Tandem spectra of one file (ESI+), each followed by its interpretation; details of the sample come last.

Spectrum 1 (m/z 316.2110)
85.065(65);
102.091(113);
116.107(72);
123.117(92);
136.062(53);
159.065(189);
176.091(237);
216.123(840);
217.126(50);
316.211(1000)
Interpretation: [M+H]+ of C16H29NO5; best candidate, uncertain: COC(=O)CCC(=O)OCCN1C(C)(C)CC(O)CC1(C)C. RT = 0.3 min.
Possible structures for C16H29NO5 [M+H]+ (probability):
  COC(=O)CCC(=O)OCCN1C(C)(C)CC(O)CC1(C)C 64%
  C=C(CC(=O)OC)OOCCN1C(C)(C)CC(O)CC1(C)C 6%
  COC(=O)CCC(=O)OCCN1C(C)(C)CCC(O)C1(C)C 3%
  something else 27%
Peak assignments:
  85.065 C5H9O+
  102.091 C5H12NO+
  116.107 C6H14NO+
  123.117 C9H15+
  159.065 C7H11O4+
  176.091 C7H14NO4+
  216.123 C10H18NO4+
  316.211 C16H30NO5+ (precursor)

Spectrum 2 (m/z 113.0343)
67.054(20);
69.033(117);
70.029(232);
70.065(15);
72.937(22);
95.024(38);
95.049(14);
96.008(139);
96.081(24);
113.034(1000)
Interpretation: Likely Uracil, O=c1cc[nH]c(=O)[nH]1 (C4H4N2O2, [M+H]+). Class: Diazines. RT = 0.3 min.
Possible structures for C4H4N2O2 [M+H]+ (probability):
  Uracil, O=c1cc[nH]c(=O)[nH]1 79%
  something else 21%
Peak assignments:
  70.029 C3H4NO+
  95.024 C4H3N2O+
  96.008 C4H2NO2+
  113.034 C4H5N2O2+ (precursor)

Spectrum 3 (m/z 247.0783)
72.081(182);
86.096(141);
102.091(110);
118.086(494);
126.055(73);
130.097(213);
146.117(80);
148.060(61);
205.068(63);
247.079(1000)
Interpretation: Precursor loses C2H2O to 205.068. Fragments with one fitting formula: 126.055 C6H8NO2+, 72.081 C4H10N+. No confident formula. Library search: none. RT = 0.3 min

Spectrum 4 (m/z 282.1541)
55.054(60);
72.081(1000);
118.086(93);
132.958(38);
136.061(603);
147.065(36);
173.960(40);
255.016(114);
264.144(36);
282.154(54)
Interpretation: Ion formula probably C11H24NO7+. RT = 0.3 min.
Peak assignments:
  55.054 C4H7+
  72.081 C4H10N+
  118.086 C5H12NO2+
  282.154 C11H24NO7+ (precursor)

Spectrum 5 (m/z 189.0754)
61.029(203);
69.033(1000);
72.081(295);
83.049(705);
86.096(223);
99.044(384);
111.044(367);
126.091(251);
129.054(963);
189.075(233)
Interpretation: Precursor loses C2H4O2 to 129.054. Fragments with one fitting formula: 129.054 C6H9O3+, 126.091 C7H12NO+, 111.044 C6H7O2+, 99.044 C5H7O2+, 83.049 C5H7O+, 69.033 C4H5O+, 61.029 C2H5O2+. No confident formula. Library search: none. RT = 0.3 min

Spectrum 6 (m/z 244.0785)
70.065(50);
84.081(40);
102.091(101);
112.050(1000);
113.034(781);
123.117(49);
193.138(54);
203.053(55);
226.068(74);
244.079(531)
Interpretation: The ion is C8H15NNaO6+. A better scan would help confirm this. RT = 0.3 min

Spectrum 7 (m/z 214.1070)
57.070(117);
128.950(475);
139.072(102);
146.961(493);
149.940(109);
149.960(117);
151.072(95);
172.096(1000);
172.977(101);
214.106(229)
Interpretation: Likely formula C10H15NO4 ([M+H]+, ion C10H16NO4+). Some main peaks are unassigned, so the spectrum may be mixed. RT = 0.3 min

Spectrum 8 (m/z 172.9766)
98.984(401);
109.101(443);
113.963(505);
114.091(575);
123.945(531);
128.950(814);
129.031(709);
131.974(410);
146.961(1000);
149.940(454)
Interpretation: Reads as inorganic or metal-containing ion. RT = 0.3 min

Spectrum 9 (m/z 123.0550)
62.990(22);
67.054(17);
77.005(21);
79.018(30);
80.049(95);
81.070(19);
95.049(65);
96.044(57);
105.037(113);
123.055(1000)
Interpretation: C6H6N2O, seen as [M+H]+; assigned to Nicotinamide, NC(=O)c1cccnc1. RT = 0.4 min

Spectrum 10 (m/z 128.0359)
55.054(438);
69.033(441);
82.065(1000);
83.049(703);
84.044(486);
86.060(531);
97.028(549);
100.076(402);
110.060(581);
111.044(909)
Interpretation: Fragments with one fitting formula: 97.028 C5H5O2+, 84.044 C4H6NO+, 69.033 C4H5O+. Often a marker: 84.044 (glutamate or glutamine fragment); isomers are possible. No confident formula. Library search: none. RT = 0.4 min

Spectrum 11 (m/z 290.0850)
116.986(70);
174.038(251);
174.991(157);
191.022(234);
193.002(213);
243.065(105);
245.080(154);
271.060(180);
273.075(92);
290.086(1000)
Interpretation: Reads as metal adduct ion. RT = 0.4 min

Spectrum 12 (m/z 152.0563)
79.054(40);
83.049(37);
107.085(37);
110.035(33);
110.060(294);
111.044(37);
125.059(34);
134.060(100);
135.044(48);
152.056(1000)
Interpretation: Ion formula probably C5H6N5O+. RT = 0.4 min

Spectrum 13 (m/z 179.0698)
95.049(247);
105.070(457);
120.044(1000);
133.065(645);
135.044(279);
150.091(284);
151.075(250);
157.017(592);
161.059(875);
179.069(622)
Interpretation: Likely formula C10H10O3 ([M+H]+, ion C10H11O3+). RT = 0.4 min.
Peak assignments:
  95.049 C6H7O+
  105.070 C8H9+
  133.065 C9H9O+
  135.044 C8H7O2+
  151.075 C9H11O2+
  161.059 C10H9O2+
  179.069 C10H11O3+ (precursor)

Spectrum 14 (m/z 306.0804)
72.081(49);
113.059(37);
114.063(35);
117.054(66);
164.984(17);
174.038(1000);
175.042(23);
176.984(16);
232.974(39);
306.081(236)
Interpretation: Likely Guanosine, Nc1nc2c(ncn2C2OC(CO)C(O)C2O)c(=O)[nH]1 or a close isomer (C10H13N5O5, [M+Na]+). Class: Purine nucleosides. RT = 0.4 min.
Possible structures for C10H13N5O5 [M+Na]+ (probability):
  Guanosine, Nc1nc2c(ncn2C2OC(CO)C(O)C2O)c(=O)[nH]1 38%
  something else 62%
Peak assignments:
  72.081 C4H10N+
  117.054 C5H9O3+
  174.038 C5H5N5NaO+
  306.081 C10H13N5NaO5+ (precursor)

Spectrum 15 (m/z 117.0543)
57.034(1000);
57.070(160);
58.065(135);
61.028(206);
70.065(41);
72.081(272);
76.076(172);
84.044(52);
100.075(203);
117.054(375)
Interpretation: Likely formula C5H8O3 ([M+H]+, ion C5H9O3+). RT = 0.4 min.
Peak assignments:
  57.034 C3H5O+
  61.028 C2H5O2+
  117.054 C5H9O3+ (precursor)

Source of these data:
Organism: Alternaria
Mass spectrometer: Q Exactive
Time: 3 weeks
Material: fungal culture extract
Extract: ethyl acetate
Method: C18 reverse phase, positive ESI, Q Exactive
Title: Chemical and Genetic Fungal Diversity
Keywords: LCMS, ALTERNARIA
Repository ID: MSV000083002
